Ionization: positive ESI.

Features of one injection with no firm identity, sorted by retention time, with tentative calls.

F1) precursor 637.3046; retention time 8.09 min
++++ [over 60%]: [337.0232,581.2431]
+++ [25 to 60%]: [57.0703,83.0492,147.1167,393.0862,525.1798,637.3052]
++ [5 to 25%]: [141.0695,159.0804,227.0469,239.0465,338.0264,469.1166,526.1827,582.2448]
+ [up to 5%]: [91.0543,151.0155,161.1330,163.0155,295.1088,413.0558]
Precursor loses C4H8 to 581.2431. Ion formula probably C33H51O8P2+.
Structure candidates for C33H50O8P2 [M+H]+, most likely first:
- 0.49 CC(C)(C)c1ccc(OP2(=O)OCC3(CO2)COP(=O)(Oc2ccc(C(C)(C)C)cc2C(C)(C)C)OC3)c(C(C)(C)C)c1
- 0.51 not listed

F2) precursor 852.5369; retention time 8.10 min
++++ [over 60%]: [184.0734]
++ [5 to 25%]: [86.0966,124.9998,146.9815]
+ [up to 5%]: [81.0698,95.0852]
Ion formula probably C46H79NO11P+. This ion alone may not settle the call.

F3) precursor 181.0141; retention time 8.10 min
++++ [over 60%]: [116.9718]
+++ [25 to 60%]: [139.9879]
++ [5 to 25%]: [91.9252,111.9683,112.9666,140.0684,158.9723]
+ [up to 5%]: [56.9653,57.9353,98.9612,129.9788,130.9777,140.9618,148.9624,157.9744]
Reads as inorganic or metal-containing ion.

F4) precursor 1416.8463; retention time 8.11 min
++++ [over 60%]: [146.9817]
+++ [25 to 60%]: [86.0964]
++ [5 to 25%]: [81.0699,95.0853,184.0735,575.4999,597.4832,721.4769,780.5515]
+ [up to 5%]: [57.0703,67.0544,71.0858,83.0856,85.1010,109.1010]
Fragments with one fitting formula: 95.0853 C7H11+, 86.0964 C5H12N+, 81.0699 C6H9+. Formula: undetermined. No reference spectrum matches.

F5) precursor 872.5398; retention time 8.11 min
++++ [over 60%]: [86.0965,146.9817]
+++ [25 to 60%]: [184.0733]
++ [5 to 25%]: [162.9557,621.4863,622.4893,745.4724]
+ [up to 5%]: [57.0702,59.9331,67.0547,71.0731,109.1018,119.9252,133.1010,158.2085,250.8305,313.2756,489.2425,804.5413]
Ion formula probably C47H80NNaO10P+. This ion alone may not settle the call.

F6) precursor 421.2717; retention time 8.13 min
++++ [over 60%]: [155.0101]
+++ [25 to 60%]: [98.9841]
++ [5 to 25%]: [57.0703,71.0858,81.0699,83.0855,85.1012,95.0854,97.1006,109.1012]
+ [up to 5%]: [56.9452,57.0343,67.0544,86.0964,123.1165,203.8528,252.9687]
Ion formula probably C21H42O6P+.
Structure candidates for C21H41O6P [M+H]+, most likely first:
- 0.41 CPA(18:0/0:0), CCCCCCCCCCCCCCCCCC(=O)OCC1COP(=O)(O)O1
- 0.59 not listed

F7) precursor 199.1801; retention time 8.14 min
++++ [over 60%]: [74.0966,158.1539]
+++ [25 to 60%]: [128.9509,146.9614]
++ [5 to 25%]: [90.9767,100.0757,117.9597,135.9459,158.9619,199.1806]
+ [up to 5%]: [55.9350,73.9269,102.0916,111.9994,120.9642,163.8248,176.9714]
Assigned ions: 158.1539 C9H20NO+, 100.0757 C5H10NO+, 74.0966 C4H12N+. Ion formula probably C11H23N2O+.

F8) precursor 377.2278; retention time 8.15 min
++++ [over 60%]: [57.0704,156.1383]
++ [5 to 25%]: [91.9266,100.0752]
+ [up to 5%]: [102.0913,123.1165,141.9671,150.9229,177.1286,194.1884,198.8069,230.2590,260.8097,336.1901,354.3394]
Fragments with one fitting formula: 156.1383 C9H18NO+, 57.0704 C4H9+. Candidate ion formulas, none certain: C17H33N2O7+, score 0.61. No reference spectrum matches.

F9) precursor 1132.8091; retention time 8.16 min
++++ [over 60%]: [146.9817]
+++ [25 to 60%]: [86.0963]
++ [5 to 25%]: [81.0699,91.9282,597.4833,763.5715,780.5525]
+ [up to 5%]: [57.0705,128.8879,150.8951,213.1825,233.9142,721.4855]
Fragments with one fitting formula: 86.0963 C5H12N+, 81.0699 C6H9+. Commonly read as 86.0963 (leucine or isoleucine immonium), though other structures fit. Formula: undetermined. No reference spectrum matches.

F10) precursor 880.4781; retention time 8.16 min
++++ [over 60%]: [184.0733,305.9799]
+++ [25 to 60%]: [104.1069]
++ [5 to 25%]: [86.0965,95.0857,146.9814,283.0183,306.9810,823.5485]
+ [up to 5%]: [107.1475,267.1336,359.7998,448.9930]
Fragments with one fitting formula: 104.1069 C5H14NO+, 95.0857 C7H11+, 86.0965 C5H12N+. Commonly read as 104.1069 (choline), though other structures fit. Formula: undetermined. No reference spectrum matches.

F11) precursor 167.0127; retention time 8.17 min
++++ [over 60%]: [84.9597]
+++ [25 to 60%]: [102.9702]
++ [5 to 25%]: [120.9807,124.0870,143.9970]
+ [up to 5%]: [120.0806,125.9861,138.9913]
Reads as inorganic or metal-containing ion.

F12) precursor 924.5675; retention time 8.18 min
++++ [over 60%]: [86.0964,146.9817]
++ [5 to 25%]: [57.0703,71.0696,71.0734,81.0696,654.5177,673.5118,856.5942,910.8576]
Fragments with one fitting formula: 86.0964 C5H12N+, 81.0696 C6H9+, 57.0703 C4H9+. Commonly read as 86.0964 (leucine or isoleucine immonium), though other structures fit. Formula: undetermined. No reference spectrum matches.

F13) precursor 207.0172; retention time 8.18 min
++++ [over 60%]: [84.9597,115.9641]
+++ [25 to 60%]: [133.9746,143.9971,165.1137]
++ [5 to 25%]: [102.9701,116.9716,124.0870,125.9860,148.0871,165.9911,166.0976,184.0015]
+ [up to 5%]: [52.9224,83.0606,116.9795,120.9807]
Reads as inorganic or metal-containing ion. This scan alone may not settle the call.

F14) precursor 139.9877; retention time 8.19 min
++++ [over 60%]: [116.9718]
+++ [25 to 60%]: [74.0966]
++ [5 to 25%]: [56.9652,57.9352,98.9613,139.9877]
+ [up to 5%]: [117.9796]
Reads as inorganic or metal-containing ion.

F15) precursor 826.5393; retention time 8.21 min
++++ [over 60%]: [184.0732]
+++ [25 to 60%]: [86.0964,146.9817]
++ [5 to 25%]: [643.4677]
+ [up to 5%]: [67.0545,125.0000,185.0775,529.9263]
Ion formula probably C46H78NNaO8P+. This scan alone may not settle the call.
